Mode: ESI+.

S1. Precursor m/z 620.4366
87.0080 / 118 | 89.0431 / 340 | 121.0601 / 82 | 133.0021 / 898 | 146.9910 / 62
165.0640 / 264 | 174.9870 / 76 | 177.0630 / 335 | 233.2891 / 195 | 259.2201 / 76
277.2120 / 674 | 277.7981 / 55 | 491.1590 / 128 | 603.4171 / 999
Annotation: Tentative composition C32H62NO10+. This spectrum alone may not be enough to confirm it. Retention 122 s.

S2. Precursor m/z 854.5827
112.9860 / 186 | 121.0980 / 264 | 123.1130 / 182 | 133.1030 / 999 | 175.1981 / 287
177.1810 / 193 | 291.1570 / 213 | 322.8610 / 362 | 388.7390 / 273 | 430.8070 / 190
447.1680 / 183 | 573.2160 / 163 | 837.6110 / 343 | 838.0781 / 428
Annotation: Tentative composition C43H84NO15+. This scan alone may not settle the call. Retention 122 s.

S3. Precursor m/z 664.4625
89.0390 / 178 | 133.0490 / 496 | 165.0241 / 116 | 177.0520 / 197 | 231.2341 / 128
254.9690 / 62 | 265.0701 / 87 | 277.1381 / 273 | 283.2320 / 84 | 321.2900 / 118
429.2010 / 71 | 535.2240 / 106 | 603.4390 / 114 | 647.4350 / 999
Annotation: Precursor loses NH3 to 647.4350. Low-mass fragments fit 133.0490 C5H9O4+. Retention 123 s.

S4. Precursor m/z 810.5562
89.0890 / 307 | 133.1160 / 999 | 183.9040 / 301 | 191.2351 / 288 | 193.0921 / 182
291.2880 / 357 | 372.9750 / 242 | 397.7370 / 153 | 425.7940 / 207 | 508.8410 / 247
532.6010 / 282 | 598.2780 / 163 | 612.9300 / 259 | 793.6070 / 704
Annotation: The ion is C41H80NO14+. This scan alone may not settle the call. Retention 123 s.

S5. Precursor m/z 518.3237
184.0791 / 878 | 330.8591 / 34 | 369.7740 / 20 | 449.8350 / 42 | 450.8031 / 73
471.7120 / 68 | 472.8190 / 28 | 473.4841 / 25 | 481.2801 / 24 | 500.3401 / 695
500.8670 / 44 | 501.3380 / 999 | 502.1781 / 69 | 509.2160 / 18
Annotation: Tentative composition C26H49NO7P+. This scan alone may not settle the call. Much of the strong signal is not assigned to this ion. Retention 123 s.

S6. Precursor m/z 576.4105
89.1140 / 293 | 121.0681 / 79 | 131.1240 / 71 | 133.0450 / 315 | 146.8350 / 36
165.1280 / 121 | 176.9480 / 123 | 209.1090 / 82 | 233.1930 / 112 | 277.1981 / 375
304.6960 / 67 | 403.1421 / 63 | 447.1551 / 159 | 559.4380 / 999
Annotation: The ion is C30H58NO9+. This scan alone may not settle the call. Much of the strong signal is not assigned to this ion. Retention 125 s.

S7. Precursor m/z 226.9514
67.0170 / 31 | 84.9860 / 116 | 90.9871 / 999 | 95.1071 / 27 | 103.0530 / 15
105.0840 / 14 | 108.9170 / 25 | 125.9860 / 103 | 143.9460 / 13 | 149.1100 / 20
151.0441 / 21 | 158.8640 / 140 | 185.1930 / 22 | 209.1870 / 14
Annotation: Probably not a sample metabolite as such: salt cluster ion, C3HO4F3Na3+. This scan alone may not settle the call. (p = 0.95). Retention 125 s.

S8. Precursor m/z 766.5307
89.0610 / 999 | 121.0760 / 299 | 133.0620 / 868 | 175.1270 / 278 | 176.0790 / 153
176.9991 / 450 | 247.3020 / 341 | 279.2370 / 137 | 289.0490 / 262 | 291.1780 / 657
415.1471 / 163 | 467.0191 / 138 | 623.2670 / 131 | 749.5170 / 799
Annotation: Tentative composition C39H76NO13+. This scan alone may not settle the call. Retention 126 s.

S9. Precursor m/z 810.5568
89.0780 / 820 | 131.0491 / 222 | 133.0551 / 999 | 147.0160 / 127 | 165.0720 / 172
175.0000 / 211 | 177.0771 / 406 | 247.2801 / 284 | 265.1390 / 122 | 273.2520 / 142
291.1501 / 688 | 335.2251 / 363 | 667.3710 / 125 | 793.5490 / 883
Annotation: The ion is C41H80NO14+. This scan alone may not settle the call. Retention 127 s.

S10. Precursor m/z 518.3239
100.9470 / 14 | 104.1380 / 248 | 130.9950 / 11 | 184.0721 / 999 C5H15NO4P+ | 239.2881 / 13
247.0090 / 11 | 277.0251 / 27 | 291.8010 / 11 | 382.9860 / 10 | 389.0510 / 23
441.0860 / 14 | 500.4340 / 139 | 500.9680 / 25 | 501.4050 / 64
Annotation: A weak lead: LPC 18:3, C26H48NO7P, [M+H]+. (p = 0.57). Retention 128 s.

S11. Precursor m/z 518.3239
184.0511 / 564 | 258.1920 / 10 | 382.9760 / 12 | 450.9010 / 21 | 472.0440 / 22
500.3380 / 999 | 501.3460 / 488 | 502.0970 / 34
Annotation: Tentative composition C26H49NO7P+. This scan alone may not settle the call. Much of the strong signal is not assigned to this ion. Retention 128 s.

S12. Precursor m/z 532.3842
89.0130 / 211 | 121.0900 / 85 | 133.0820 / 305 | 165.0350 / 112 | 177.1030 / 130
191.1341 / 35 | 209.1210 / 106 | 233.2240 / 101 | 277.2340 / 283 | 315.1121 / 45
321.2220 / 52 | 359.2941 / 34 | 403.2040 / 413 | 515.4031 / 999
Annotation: The ion is C28H54NO8+. This scan alone may not settle the call. Much of the strong signal is not assigned to this ion. Retention 128 s.

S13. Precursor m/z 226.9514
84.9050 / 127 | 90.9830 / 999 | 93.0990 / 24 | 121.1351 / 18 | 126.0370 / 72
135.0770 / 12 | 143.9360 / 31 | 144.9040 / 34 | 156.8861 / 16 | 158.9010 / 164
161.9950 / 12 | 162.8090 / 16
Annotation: Reads as inorganic or metal-containing ion. (p = 0.65). Retention 128 s.

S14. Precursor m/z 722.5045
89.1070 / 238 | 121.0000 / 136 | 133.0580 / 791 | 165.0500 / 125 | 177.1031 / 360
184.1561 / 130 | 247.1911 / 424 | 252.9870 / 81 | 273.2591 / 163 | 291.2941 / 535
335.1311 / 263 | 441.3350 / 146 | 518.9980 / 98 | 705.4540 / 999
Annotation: The ion is C37H72NO12+. This scan alone may not settle the call. Retention 128 s.

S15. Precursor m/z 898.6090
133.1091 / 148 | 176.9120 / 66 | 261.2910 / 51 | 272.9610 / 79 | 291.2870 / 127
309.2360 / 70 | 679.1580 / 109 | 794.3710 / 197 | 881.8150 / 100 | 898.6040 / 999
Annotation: Tentative composition C45H88NO16+. This scan alone may not settle the call. Retention 130 s.

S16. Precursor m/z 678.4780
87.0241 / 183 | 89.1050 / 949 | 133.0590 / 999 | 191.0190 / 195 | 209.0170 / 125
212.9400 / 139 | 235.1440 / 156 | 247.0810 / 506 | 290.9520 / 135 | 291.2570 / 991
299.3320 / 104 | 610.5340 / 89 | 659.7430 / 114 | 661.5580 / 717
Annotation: The ion is C35H68NO11+. This scan alone may not settle the call. Retention 131 s.

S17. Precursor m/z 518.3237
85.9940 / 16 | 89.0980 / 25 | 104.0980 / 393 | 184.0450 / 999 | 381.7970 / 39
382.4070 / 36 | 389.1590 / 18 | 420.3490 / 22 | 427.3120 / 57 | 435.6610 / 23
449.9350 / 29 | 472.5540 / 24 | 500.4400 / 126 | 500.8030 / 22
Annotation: The ion is C26H49NO7P+. This scan alone may not settle the call. Retention 131 s.

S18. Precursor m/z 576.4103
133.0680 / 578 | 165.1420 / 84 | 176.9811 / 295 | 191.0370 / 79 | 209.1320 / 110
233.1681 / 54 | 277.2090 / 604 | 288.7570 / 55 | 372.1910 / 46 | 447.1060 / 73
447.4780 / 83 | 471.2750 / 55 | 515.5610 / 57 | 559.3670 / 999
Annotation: The ion is C30H58NO9+. This scan alone may not settle the call. Retention 132 s.

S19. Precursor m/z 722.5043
85.1016 / 216 C6H13+ | 87.0445 / 225 C4H7O2+ | 89.0601 / 999 C4H9O2+ | 121.0654 / 174 C8H9O+ | 131.0710 / 58 C6H11O3+
133.0867 / 744 C6H13O3+ | 147.0812 / 120 | 147.1073 / 52 | 149.0970 / 92 | 163.1127 / 52
165.0919 / 117 | 177.1131 / 112 | 247.2072 / 456 | 291.2338 / 464
Annotation: [M+NH4]+ of C37H68O12; a weak lead is CCCCCCCCCc1ccc(OCCOCCOCCOCCOCCOCCOCCOCCOCCOCCOCCO)cc1 or something close to it. Likely class: Phenol ethers. This scan alone may not settle the call. (p = 0.52). Retention 133 s.
Possible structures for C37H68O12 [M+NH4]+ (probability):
  CCCCCCCCCc1ccc(OCCOCCOCCOCCOCCOCCOCCOCCOCCOCCOCCO)cc1 0.31
  CCCCCCC(C)(C)c1ccc(OCCOCCOCCOCCOCCOCCOCCOCCOCCOCCOCCO)cc1 0.08
  CCC(C)CCC(CC)c1ccc(OCCOCCOCCOCCOCCOCCOCCOCCOCCOCCOCCO)cc1 0.03
  other 0.58

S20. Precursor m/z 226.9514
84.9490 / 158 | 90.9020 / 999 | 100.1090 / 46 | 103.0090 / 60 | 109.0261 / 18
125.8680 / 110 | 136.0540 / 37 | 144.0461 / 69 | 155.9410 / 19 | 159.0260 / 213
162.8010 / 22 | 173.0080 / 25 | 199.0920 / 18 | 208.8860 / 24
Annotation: Probably not a sample metabolite as such: salt cluster ion, C3HO4F3Na3+. This scan alone may not settle the call. (p = 0.95). Retention 133 s.

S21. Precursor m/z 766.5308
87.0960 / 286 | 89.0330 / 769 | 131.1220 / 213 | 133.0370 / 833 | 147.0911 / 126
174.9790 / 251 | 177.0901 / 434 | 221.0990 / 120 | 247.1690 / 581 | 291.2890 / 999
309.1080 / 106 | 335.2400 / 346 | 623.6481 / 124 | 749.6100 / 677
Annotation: The ion is C39H76NO13+. This scan alone may not settle the call. Retention 134 s.

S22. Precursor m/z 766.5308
85.1009 / 191 C6H13+ | 87.0437 / 295 C4H7O2+ | 89.0594 / 911 C4H9O2+ | 121.0645 / 165 C8H9O+ | 133.0855 / 999 C6H13O3+
147.0801 / 224 C10H11O+ | 149.0955 / 138 C10H13O+ | 163.1117 / 140 C11H15O+ | 165.0904 / 94 C10H13O2+ | 177.1115 / 145 C8H17O4+
247.2052 / 779 C17H27O+ | 291.2315 / 636 C19H31O2+ | 575.4767 / 94 | 584.9985 / 95
Annotation: [M+NH4]+ of C39H72O13; a weak lead is CCCCCCCCCc1ccc(OCCOCCOCCOCCOCCOCCOCCOCCOCCOCCOCCOCCO)cc1 or something close to it. (p = 0.52). Retention 134 s.
Possible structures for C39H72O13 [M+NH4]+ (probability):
  CCCCCCCCCc1ccc(OCCOCCOCCOCCOCCOCCOCCOCCOCCOCCOCCOCCO)cc1 0.33
  CCCCCCC(C)(C)c1ccc(OCCOCCOCCOCCOCCOCCOCCOCCOCCOCCOCCOCCO)cc1 0.04
  other 0.63

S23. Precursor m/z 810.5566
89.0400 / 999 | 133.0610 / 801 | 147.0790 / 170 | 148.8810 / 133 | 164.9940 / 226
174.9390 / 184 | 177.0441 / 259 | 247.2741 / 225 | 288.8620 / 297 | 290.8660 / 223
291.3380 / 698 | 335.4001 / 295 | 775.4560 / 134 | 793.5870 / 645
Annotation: The ion is C41H80NO14+. This scan alone may not settle the call. Much of the strong signal is not assigned to this ion. Retention 135 s.

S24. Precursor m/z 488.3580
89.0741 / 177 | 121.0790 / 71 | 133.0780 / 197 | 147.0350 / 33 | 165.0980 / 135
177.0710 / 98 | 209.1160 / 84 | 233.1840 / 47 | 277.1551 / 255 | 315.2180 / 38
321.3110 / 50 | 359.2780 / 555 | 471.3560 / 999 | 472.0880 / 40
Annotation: The ion is C26H50NO7+. This scan alone may not settle the call. Retention 135 s.

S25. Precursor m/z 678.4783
85.1009 / 175 C6H13+ | 87.0438 / 205 C4H7O2+ | 89.0594 / 999 C4H9O2+ | 121.0645 / 188 C8H9O+ | 131.0699 / 50 C6H11O3+
133.0856 / 758 C6H13O3+ | 147.0801 / 130 C10H11O+ | 149.0958 / 71 C10H13O+ | 163.1113 / 49 C11H15O+ | 165.0907 / 154 C10H13O2+
177.1119 / 138 C8H17O4+ | 209.1171 / 43 C12H17O3+ | 247.2053 / 462 C17H27O+ | 291.2315 / 508 C19H31O2+
Annotation: [M+NH4]+ of C35H64O11; a weak lead is CCCCCCCCCc1ccc(OCCOCCOCCOCCOCCOCCOCCOCCOCCOCCO)cc1 or something close to it. Likely class: Phenol ethers. (p = 0.52). Retention 136 s.
Possible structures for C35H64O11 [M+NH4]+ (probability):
  CCCCCCCCCc1ccc(OCCOCCOCCOCCOCCOCCOCCOCCOCCOCCO)cc1 0.18
  CCCCCCC(C)(C)c1ccc(OCCOCCOCCOCCOCCOCCOCCOCCOCCOCCO)cc1 0.14
  CC(C)CC(C)CC(C)c1ccc(OCCOCCOCCOCCOCCOCCOCCOCCOCCOCCO)cc1 0.06
  other 0.62

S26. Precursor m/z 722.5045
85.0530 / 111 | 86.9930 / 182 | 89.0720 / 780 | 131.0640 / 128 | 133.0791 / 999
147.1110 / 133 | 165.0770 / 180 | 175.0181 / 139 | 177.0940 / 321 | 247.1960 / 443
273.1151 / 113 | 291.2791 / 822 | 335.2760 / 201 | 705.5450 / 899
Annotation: The ion is C37H72NO12+. This scan alone may not settle the call. Much of the strong signal is not assigned to this ion. Retention 136 s.

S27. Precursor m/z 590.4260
89.1271 / 389 | 133.0160 / 674 | 165.0590 / 255 | 177.0700 / 353 C14H9+ | 209.0710 / 175
247.1471 / 104 C19H19+ | 291.2050 / 622 | 317.2710 / 85 | 353.2661 / 110 | 447.3100 / 144
454.8330 / 98 | 485.3570 / 91 | 573.3980 / 999 C31H57O9+ (NH3 lost) | 575.8650 / 89
Annotation: The ion is C31H60NO9+. Likely class: Phenol ethers. This scan alone may not settle the call. (p = 0.98). Retention 136 s.

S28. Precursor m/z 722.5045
85.1016 / 148 C6H13+ | 87.0444 / 145 C4H7O2+ | 89.0601 / 999 C4H9O2+ | 121.0654 / 96 C8H9O+ | 133.0866 / 598 C6H13O3+
147.0811 / 177 C10H11O+ | 147.0999 / 78 | 147.1066 / 145 | 147.1138 / 109 | 149.0969 / 98
165.0919 / 118 | 177.1134 / 126 | 247.2074 / 414 | 291.2339 / 348
Annotation: [M+NH4]+ of C37H68O12; a weak lead is CCCCCCCCCc1ccc(OCCOCCOCCOCCOCCOCCOCCOCCOCCOCCOCCO)cc1 or something close to it. Likely class: Phenol ethers. This scan alone may not settle the call. (p = 0.52). Retention 137 s.
Possible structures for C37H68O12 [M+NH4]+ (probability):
  CCCCCCCCCc1ccc(OCCOCCOCCOCCOCCOCCOCCOCCOCCOCCOCCO)cc1 0.31
  CCCCCCC(C)(C)c1ccc(OCCOCCOCCOCCOCCOCCOCCOCCOCCOCCOCCO)cc1 0.08
  CCC(C)CCC(CC)c1ccc(OCCOCCOCCOCCOCCOCCOCCOCCOCCOCCOCCO)cc1 0.03
  other 0.58

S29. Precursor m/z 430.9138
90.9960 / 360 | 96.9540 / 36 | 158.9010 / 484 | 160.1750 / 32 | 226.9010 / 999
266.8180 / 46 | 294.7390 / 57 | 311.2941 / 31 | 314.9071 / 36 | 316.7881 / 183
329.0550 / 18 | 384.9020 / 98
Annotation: Reads as inorganic or metal-containing ion. (p = 0.65). Retention 137 s.

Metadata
Sample origin: Komagataella phaffii
MS platform: Orbitrap ID-X
Method: reverse phase, positive mode, MSn (MS3) on Orbitrap ID-X
Material: yeast cells
Dataset: Komagataella phaffii lipids RP IDX
